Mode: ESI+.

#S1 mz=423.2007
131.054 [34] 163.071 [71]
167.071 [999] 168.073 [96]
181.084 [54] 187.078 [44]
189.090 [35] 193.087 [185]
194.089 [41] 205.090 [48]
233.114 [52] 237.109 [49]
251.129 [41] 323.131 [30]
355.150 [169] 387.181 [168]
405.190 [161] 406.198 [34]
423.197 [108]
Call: [M+H]+ of C22H30O8; best candidate, uncertain: 5,5'-Dimethoxysecoisolariciresinol, COc1cc(CC(CO)C(CO)Cc2cc(OC)c(O)c(OC)c2)cc(OC)c1O. Class: Dibenzylbutane lignans. Estimated probability 0.56. It comes off at 181 s.
Ranked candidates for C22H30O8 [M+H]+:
5,5'-Dimethoxysecoisolariciresinol, COc1cc(CC(CO)C(CO)Cc2cc(OC)c(O)c(OC)c2)cc(OC)c1O (0.56)
something else (0.44)
Peaks:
167.071 C9H11O3+
193.087 C11H13O3+
251.129 C14H19O4+
387.181 C22H27O6+ (loss of 2 H2O)
405.190 C22H29O7+ (loss of H2O)
423.197 precursor

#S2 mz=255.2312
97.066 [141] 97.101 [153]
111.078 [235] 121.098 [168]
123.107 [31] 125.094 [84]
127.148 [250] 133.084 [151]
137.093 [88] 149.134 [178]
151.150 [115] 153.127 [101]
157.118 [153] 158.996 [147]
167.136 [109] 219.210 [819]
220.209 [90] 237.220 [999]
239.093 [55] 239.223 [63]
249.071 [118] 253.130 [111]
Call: C16H31O2+; most likely C16H30O2 as [M+H]+. No structure assigned. Estimated probability 0.90. It comes off at 181 s.
Peaks:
97.101 C7H13+
127.148 C9H19+
153.127 C10H17O+
219.210 C16H27+ (loss of 2 H2O)
237.220 C16H29O+ (loss of H2O)

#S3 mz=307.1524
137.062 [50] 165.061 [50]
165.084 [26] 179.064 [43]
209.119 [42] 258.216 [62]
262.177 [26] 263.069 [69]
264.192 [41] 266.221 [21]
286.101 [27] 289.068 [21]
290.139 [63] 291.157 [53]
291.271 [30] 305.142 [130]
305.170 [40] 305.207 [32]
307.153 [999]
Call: Ion formula probably C15H24NaO5+. This scan alone may not settle the call. It comes off at 187 s.

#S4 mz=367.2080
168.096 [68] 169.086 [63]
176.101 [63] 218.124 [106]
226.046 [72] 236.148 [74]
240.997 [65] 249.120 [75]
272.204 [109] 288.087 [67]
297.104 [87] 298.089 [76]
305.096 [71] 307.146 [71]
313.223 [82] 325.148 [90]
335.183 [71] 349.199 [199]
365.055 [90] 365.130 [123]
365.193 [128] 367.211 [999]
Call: Ion formula probably C18H32NaO6+. This scan alone may not settle the call. It comes off at 184 s.

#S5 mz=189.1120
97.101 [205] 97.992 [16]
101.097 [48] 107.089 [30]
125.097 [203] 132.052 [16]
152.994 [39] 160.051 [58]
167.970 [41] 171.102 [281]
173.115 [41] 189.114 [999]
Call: [M+H]+ of C9H16O4; best candidate, uncertain: Azelaic acid, O=C(O)CCCCCCCC(=O)O. Class: Fatty Acyls. Estimated probability 0.67. It comes off at 185 s.
Ranked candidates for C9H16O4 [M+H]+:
Azelaic acid, O=C(O)CCCCCCCC(=O)O (0.67)
something else (0.33)
Peaks:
97.101 C7H13+ (loss of C2H4O4)
101.097 C6H13O+ (loss of C3H4O3)
125.097 C8H13O+ (loss of CH2O2 + H2O)
171.102 C9H15O3+ (loss of H2O)
189.114 precursor

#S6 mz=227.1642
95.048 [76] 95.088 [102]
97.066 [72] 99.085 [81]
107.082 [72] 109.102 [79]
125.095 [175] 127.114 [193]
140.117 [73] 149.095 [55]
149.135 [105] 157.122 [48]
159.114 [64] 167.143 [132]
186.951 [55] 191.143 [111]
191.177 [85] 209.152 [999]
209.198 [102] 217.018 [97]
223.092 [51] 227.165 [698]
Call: C13H23O3+; most likely C13H22O3 as [M+H]+. No structure assigned. Estimated probability 0.79. It comes off at 179 s.
Peaks:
95.048 C6H7O+
97.066 C6H9O+
109.102 C8H13+
125.095 C8H13O+
157.122 C9H17O2+ (loss of C4H6O)
167.143 C11H19O+ (loss of C2H4O2)
191.143 C13H19O+ (loss of 2 H2O)
209.152 C13H21O2+ (loss of H2O)
227.165 precursor

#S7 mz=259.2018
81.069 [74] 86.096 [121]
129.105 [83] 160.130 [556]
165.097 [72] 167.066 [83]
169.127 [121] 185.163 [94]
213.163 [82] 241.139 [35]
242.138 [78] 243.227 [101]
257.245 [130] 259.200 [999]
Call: The ion is C13H27N2O3+. This scan alone may not settle the call. It comes off at 182 s.

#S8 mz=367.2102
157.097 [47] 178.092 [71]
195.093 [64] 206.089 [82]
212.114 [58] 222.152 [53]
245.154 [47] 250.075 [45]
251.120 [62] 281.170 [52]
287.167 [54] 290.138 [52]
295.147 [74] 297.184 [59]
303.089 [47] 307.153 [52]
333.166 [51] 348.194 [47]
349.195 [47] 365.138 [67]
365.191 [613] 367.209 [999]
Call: Ion formula probably C18H32NaO6+. This scan alone may not settle the call. It comes off at 186 s.

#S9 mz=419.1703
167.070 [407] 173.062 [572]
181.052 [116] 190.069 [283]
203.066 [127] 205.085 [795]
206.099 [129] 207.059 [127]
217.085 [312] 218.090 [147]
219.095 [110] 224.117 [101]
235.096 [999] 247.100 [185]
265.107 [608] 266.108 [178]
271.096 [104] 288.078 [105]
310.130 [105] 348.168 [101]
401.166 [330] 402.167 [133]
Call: [M+H]+ of C22H26O8; best candidate, uncertain: syringaresinol, COc1cc(C2OCC3C(c4cc(OC)c(O)c(OC)c4)OCC23)cc(OC)c1O. Class: Furanoid lignans. Estimated probability 0.58. It comes off at 180 s.
Ranked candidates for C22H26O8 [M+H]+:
syringaresinol, COc1cc(C2OCC3C(c4cc(OC)c(O)c(OC)c4)OCC23)cc(OC)c1O (0.58)
something else (0.42)
Peaks:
167.070 C9H11O3+
205.085 C12H13O3+
217.085 C13H13O3+
235.096 C13H15O4+
265.107 C14H17O5+
271.096 C16H15O4+

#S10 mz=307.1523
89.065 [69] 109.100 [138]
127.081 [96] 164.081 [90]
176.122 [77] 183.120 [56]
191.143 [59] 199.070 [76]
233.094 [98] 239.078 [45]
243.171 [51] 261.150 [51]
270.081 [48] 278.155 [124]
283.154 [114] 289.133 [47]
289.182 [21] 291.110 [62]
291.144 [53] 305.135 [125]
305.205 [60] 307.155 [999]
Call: Ion formula probably C17H23O5+. This scan alone may not settle the call. It comes off at 184 s.

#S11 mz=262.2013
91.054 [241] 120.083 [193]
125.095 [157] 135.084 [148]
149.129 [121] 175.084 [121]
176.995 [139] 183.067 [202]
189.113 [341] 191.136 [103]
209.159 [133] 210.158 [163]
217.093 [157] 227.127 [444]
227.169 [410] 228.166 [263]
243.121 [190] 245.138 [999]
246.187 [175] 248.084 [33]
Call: Ion formula probably C13H28NO4+. This scan alone may not settle the call. Some main peaks are unassigned, so the spectrum may be mixed. It comes off at 178 s.

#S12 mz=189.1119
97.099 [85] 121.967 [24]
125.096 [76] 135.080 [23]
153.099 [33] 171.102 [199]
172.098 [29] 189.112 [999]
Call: [M+H]+ of C9H16O4; best candidate, uncertain: Azelaic acid, O=C(O)CCCCCCCC(=O)O. Class: Fatty Acyls. Estimated probability 0.67. It comes off at 188 s.
Ranked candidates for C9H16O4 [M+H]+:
Azelaic acid, O=C(O)CCCCCCCC(=O)O (0.67)
something else (0.33)
Peaks:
125.096 C8H13O+ (loss of CH2O2 + H2O)
135.080 C9H11O+ (loss of 3 H2O)
171.102 C9H15O3+ (loss of H2O)
189.112 precursor

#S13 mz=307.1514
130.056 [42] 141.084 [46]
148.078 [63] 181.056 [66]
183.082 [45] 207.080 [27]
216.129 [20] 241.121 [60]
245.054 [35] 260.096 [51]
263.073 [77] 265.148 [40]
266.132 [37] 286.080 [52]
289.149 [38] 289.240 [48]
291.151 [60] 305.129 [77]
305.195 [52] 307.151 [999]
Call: Ion formula probably C15H24NaO5+. This scan alone may not settle the call. It comes off at 185 s.

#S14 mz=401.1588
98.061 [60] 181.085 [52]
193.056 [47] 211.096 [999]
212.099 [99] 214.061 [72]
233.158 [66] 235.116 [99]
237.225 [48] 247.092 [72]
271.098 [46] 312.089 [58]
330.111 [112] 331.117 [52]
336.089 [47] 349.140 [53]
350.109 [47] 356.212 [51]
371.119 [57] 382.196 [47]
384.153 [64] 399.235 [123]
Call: Ion formula probably C22H25O7+. Estimated probability 0.87. It comes off at 185 s.
Peaks:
181.085 C10H13O3+
211.096 C11H15O4+
235.116 C10H19O6+
271.098 C16H15O4+

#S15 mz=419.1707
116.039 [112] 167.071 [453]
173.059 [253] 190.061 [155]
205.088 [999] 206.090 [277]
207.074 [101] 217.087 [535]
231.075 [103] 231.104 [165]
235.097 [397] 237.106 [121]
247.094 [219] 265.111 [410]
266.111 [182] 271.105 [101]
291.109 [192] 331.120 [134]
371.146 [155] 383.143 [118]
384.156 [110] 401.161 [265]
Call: Ion formula probably C22H27O8+. Class: Furanoid lignans. Estimated probability 0.90. It comes off at 178 s.
Peaks:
167.071 C9H11O3+
173.059 C11H9O2+
217.087 C13H13O3+
235.097 C13H15O4+
247.094 C14H15O4+
291.109 C12H19O8+
331.120 C18H19O6+ (loss of C4H8O2)
371.146 C21H23O6+ (loss of CH4O2)
401.161 C22H25O7+ (loss of H2O)

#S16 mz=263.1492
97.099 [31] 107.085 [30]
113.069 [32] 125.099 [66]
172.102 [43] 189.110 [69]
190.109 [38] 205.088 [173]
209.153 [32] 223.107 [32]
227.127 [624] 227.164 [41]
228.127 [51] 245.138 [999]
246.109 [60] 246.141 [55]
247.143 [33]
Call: C12H23O6+; most likely C12H22O6 as [M+H]+. No structure assigned. Class: Hydroxy acids and derivatives. This scan alone may not settle the call. Estimated probability 0.91. It comes off at 180 s.
Peaks:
227.127 C12H19O4+ (loss of 2 H2O)
245.138 C12H21O5+ (loss of H2O)

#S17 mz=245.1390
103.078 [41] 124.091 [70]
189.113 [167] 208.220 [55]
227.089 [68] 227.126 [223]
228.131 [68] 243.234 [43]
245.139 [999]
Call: C12H21O5+; most likely C12H20O5 as [M+H]+. No structure assigned. This scan alone may not settle the call. Estimated probability 0.74. It comes off at 180 s.
Ranked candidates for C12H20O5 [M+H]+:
6-Oxododecanedioic acid, O=C(O)CCCCCC(=O)CCCCC(=O)O (0.10)
something else (0.90)
Peaks:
189.113 C9H17O4+ (loss of C3H4O)
227.126 C12H19O4+ (loss of H2O)
245.139 precursor

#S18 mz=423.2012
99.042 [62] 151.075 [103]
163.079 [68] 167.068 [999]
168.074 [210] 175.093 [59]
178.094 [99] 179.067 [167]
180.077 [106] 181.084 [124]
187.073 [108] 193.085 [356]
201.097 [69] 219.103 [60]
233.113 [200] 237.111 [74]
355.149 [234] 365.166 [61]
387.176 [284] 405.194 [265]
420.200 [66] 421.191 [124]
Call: The ion is C22H31O8+. This scan alone may not settle the call. Some main peaks are unassigned, so the spectrum may be mixed. It comes off at 182 s.

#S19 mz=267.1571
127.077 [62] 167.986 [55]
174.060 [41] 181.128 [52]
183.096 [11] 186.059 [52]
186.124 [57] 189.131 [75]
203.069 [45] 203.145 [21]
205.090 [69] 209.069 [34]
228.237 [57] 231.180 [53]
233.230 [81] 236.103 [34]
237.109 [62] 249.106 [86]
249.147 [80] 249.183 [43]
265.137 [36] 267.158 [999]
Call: The ion is C15H23O4+. This scan alone may not settle the call. It comes off at 182 s.

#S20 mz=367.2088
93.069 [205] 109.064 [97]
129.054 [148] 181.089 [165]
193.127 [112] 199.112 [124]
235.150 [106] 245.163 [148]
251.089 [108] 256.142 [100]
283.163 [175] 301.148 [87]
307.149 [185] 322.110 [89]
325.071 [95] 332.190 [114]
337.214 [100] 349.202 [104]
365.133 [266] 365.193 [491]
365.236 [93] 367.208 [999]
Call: Ion formula probably C18H32NaO6+. This scan alone may not settle the call. It comes off at 179 s.

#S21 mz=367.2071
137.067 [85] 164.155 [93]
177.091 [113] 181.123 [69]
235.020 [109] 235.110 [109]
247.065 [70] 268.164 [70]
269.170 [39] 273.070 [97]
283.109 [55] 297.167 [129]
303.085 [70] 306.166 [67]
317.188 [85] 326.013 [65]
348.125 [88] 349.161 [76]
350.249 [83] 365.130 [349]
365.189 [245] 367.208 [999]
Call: Ion formula probably C18H32NaO6+. This scan alone may not settle the call. It comes off at 177 s.

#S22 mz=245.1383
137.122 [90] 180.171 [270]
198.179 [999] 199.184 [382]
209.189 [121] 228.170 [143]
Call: Ion formula probably C12H21O5+. This scan alone may not settle the call. Some main peaks are unassigned, so the spectrum may be mixed. It comes off at 183 s.

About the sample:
Organism: Homo sapiens
Acquired on: maXis
Preparation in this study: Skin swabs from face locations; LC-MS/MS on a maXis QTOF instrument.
Time: day 14, 88 hours after use
Material: facial skin swab
Treatment: Colgate facial cleanser
Dataset: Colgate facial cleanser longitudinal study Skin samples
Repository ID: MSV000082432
